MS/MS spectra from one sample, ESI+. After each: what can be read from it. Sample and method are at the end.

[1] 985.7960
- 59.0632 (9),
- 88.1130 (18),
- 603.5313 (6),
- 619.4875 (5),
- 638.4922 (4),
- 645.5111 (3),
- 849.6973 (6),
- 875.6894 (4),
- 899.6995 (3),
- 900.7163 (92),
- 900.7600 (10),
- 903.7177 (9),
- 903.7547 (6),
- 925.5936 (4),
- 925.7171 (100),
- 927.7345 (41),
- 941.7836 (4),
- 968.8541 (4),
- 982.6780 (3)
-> Best ion formula, uncertain: C63H105N2O6+. This ion alone may not settle the call. Elutes at 598 s.
Peak assignments: 849.6973 = C55H93O6+ (C8H12N2 lost) | 900.7163 = C62H94NO3+ (CH11NO3 lost) | 925.7171 = C60H95NO6+• | 927.7345 = C60H97NO6+•

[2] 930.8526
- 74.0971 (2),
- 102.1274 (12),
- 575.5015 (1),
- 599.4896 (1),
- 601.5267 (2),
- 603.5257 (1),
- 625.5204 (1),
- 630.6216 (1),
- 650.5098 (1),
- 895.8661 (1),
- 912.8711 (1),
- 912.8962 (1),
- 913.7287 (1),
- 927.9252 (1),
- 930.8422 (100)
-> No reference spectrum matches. Formula: undetermined. By mass alone: 102.1274 C6H16N+, 74.0971 C4H12N+. Elutes at 610 s.

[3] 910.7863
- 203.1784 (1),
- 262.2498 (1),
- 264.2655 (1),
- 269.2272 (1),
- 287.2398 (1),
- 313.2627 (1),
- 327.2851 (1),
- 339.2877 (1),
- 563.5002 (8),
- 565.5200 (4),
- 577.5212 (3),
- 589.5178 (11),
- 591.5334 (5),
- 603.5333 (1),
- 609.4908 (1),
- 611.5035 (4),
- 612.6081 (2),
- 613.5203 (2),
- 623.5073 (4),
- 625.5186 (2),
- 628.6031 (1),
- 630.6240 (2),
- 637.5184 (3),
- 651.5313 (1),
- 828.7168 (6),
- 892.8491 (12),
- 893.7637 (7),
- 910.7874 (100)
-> Composition C58H104NO6+; not identified further. Class: Glycerolipids. Elutes at 617 s.
Peak assignments: 203.1784 = C15H23+ | 269.2272 = C20H29+ | 339.2877 = C21H39O3+ | 563.5002 = C36H67O4+ | 565.5200 = C36H69O4+ | 589.5178 = C38H69O4+ | 591.5334 = C38H71O4+ | 603.5333 = C39H71O4+ | 611.5035 = C40H67O4+ | 612.6081 = C42H78NO+ | 613.5203 = C40H69O4+ | 623.5073 = C37H69NO6+• | 625.5186 = C41H69O4+ | 628.6031 = C42H78NO2+ | 637.5184 = C42H69O4+ | 651.5313 = C43H71O4+ | 828.7168 = C56H94NO3+ (C2H10O3 lost) | 893.7637 = C58H101O6+ (NH3 lost) | 910.7874 = C58H104NO6+ precursor

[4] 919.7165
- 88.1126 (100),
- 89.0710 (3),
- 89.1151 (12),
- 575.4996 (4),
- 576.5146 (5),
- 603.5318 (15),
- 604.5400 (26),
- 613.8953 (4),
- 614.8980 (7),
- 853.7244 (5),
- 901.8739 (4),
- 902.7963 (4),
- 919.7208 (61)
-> Best ion formula, uncertain: C57H100KO6+. This ion alone may not settle the call. Elutes at 617 s.

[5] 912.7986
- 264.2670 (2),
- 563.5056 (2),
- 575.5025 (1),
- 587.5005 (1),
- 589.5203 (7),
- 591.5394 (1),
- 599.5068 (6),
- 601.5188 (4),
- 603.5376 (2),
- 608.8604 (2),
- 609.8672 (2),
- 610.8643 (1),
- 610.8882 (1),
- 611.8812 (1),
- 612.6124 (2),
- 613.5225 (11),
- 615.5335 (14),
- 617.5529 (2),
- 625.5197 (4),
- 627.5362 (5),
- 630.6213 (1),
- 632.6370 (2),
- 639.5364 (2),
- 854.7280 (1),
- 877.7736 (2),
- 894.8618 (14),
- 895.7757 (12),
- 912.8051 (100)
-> Composition C58H106NO6+; not identified further. This scan alone may not settle the call. Elutes at 620 s.
Peak assignments: 264.2670 = C18H34N+ | 575.5025 = C37H67O4+ | 587.5005 = C38H67O4+ | 589.5203 = C38H69O4+ | 601.5188 = C39H69O4+ | 603.5376 = C39H71O4+ | 615.5335 = C40H71O4+ | 617.5529 = C40H73O4+ | 625.5197 = C41H69O4+ | 627.5362 = C41H71O4+ | 630.6213 = C42H80NO2+ | 632.6370 = C42H82NO2+ | 639.5364 = C42H71O4+ | 895.7757 = C58H103O6+ (NH3 lost) | 912.8051 = C58H106NO6+ precursor

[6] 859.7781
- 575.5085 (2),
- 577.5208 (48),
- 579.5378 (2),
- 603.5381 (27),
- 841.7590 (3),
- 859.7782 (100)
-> Best ion formula, uncertain: C55H103O6+. Elutes at 634 s.
Peak assignments: 577.5208 = C37H69O4+ | 841.7590 = C55H101O5+ (H2O lost) | 859.7782 = C55H103O6+ precursor

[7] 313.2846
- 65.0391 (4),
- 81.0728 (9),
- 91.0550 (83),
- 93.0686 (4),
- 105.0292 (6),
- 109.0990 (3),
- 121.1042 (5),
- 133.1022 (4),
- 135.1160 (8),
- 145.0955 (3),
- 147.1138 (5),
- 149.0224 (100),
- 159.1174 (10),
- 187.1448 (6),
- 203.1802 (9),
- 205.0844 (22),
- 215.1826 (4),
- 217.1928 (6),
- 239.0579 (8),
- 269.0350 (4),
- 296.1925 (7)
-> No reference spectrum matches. Formula: undetermined. By mass alone: 135.1160 C10H15+, 91.0550 C7H7+. Commonly read as 91.0550 (benzyl or tropylium), though other structures fit. Elutes at 642 s.

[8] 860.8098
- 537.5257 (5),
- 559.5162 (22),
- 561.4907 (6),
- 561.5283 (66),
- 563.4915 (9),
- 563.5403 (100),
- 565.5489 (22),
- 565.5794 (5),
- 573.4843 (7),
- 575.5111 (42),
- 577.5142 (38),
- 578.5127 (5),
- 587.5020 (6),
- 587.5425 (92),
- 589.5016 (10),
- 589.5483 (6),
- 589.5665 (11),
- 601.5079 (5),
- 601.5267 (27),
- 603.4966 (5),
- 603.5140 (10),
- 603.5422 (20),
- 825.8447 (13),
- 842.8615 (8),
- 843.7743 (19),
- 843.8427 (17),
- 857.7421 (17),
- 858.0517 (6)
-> Composition C55H106NO5+; not identified further. Elutes at 647 s.

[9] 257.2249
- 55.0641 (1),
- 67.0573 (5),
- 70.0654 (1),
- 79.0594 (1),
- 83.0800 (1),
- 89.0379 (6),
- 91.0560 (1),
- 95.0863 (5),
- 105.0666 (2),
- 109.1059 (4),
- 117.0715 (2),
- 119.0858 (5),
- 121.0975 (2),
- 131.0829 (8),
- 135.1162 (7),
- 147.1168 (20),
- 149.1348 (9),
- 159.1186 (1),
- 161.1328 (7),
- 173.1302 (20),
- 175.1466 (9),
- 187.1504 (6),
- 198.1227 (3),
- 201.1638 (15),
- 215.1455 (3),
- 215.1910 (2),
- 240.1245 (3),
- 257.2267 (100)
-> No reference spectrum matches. Formula: undetermined. By mass alone: 161.1328 C12H17+, 147.1168 C11H15+, 135.1162 C10H15+, 119.0858 C9H11+, 95.0863 C7H11+, 89.0379 C7H5+. Elutes at 654 s.

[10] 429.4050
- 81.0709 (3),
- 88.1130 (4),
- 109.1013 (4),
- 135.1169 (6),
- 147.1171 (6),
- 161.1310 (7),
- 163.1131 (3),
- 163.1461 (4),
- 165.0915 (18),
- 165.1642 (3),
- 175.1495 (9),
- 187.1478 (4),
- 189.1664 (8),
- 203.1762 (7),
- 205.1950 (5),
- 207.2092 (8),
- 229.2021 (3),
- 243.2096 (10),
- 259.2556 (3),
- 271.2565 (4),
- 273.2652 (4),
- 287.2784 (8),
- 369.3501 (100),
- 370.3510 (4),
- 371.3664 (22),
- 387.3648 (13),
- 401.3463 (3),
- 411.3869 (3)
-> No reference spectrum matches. Formula: undetermined. By mass alone: 165.0915 C10H13O2+, 147.1171 C11H15+, 135.1169 C10H15+. Elutes at 655 s.

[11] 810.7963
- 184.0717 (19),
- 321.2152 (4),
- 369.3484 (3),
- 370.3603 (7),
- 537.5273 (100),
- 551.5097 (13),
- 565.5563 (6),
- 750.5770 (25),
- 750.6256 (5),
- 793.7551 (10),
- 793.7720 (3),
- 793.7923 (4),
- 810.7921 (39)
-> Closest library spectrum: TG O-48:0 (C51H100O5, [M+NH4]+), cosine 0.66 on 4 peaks; too weak to name it. Formula: undetermined. Elutes at 655 s.

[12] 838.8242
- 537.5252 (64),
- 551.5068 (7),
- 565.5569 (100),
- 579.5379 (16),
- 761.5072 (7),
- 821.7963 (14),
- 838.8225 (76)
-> Best ion formula, uncertain: C53H108NO5+. Elutes at 670 s.
Peak assignments: 537.5252 = C35H69O3+ | 565.5569 = C37H73O3+ | 821.7963 = C53H105O5+ (NH3 lost) | 838.8225 = C53H108NO5+ precursor

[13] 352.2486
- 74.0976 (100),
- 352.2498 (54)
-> Composition C20H34NO4+; not identified further. This scan alone may not settle the call. Elutes at 673 s.

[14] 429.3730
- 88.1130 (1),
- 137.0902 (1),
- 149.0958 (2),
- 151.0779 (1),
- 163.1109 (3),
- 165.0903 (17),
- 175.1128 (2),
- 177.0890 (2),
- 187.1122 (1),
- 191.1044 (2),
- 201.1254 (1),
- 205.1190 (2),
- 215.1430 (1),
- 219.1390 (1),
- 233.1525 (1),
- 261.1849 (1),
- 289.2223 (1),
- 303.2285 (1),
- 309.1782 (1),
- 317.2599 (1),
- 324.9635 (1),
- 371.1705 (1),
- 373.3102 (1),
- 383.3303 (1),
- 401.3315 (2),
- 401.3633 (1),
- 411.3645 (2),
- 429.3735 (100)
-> Composition C29H49O2+; not identified further. Class: Prenol lipids. This scan alone may not settle the call. Elutes at 680 s.
Peak assignments: 149.0958 = C10H13O+ | 163.1109 = C11H15O+ | 165.0903 = C10H13O2+ | 215.1430 = C15H19O+ | 219.1390 = C14H19O2+ | 233.1525 = C15H21O2+ (C14H28 lost) | 373.3102 = C25H41O2+ (C4H8 lost) | 383.3303 = C27H43O+ (C2H6O lost) | 429.3735 = C29H49O2+ precursor
Structure candidates for C29H48O2 [M+H]+, most likely first: Cc1c(C)c2c(c(C)c1O)CCC(C)(C=CCC(C)CCCC(C)CCCC(C)C)O2, p=0.23 | none of these, p=0.77

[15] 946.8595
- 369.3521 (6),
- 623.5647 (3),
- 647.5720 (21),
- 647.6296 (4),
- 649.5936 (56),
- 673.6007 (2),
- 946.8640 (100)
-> Best ion formula, uncertain: C63H112NO4+. Elutes at 691 s.
Peak assignments: 369.3521 = C27H45+ | 647.5720 = C45H75O2+ | 647.6296 = C43H83O3+ | 649.5936 = C45H77O2+ | 946.8640 = C63H112NO4+ precursor
Structure candidates for C63H108O4 [M+NH4]+, most likely first: CCCCCC=CCC=CCCCCCCCC(=O)OC(CC=CCCCCCCCC(=O)OC1CCC2(C)C(=CCC3C2CCC2(C)C(C(C)CCCC(C)C)CCC32)C1)CCCCCC (in silico), p=0.20 | none of these, p=0.80

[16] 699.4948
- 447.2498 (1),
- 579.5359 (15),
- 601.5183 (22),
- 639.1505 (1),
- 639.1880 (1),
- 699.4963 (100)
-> Ion C37H73NaO8P+, likely [M+Na]+ of C37H73O8P; structure open. This scan alone may not settle the call. Elutes at 700 s.
Peak assignments: 601.5183 = C37H70NaO4+ (H3PO4 lost) | 699.4963 = C37H73NaO8P+ precursor

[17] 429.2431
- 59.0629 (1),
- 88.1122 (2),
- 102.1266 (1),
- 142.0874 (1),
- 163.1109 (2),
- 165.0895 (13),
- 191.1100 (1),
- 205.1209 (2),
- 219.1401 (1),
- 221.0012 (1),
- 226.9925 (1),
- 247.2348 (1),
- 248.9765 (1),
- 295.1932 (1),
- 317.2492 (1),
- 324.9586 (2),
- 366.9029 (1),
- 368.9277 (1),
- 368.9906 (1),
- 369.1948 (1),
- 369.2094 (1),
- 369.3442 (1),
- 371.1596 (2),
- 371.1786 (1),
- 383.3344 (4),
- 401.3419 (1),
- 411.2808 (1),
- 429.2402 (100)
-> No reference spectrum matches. Formula: undetermined. By mass alone: 102.1266 C6H16N+, 88.1122 C5H14N+. Elutes at 707 s.

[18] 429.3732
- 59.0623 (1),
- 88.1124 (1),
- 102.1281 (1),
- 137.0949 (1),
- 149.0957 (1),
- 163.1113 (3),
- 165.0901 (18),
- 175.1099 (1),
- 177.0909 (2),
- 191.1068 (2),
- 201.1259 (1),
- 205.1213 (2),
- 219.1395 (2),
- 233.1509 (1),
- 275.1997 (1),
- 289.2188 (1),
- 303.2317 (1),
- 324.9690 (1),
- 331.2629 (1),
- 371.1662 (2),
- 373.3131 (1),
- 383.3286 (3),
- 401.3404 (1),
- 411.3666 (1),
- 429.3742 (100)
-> Composition C29H49O2+; not identified further. Class: Prenol lipids. This scan alone may not settle the call. Elutes at 720 s.
Peak assignments: 149.0957 = C10H13O+ | 163.1113 = C11H15O+ | 165.0901 = C10H13O2+ | 177.0909 = C11H13O2+ | 191.1068 = C12H15O2+ | 205.1213 = C13H17O2+ | 303.2317 = C20H31O2+ (C9H18 lost) | 331.2629 = C22H35O2+ (C7H14 lost) | 383.3286 = C27H43O+ (C2H6O lost) | 401.3404 = C27H45O2+ (C2H4 lost) | 429.3742 = C29H49O2+ precursor
Structure candidates, most likely first: Cc1c(C)c2c(c(C)c1O)C=CC(C)(CCCC(C)CCCC(C)CCCC(C)C)O2 as [M+H]+, p=0.10 | Tocopherylquinone, CC1=C(C)C(=O)C(CCC(C)(O)CCCC(C)CCCC(C)CCCC(C)C)=C(C)C1=O as [M+H-H2O]+, p=0.07 | Cc1c(C)c2c(c(C)c1O)CCC(C)(CCCC(C)CCCC(C)CCCC(C)(C)O)O2 as [M+H-H2O]+, p=0.03 | 13-hydroxy-alpha-tocopherol, Cc1c(C)c2c(c(C)c1O)CCC(C)(CCCC(C)CCCC(C)CCCC(C)CO)O2 as [M+H-H2O]+, p=0.03 | none of these, p=0.77

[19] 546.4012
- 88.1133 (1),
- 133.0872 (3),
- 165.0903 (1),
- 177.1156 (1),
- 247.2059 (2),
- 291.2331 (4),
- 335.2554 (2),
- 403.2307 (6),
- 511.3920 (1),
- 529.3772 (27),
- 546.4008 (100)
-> Best ion formula, uncertain: C29H56NO8+. This spectrum alone may not be enough to confirm it. Elutes at 727 s.

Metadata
Source: Homo sapiens
Neuropathy: present
Clinical group: diabetic
Method: reversed-phase LC-MS positive mode QTOF
Material: plasma
Project: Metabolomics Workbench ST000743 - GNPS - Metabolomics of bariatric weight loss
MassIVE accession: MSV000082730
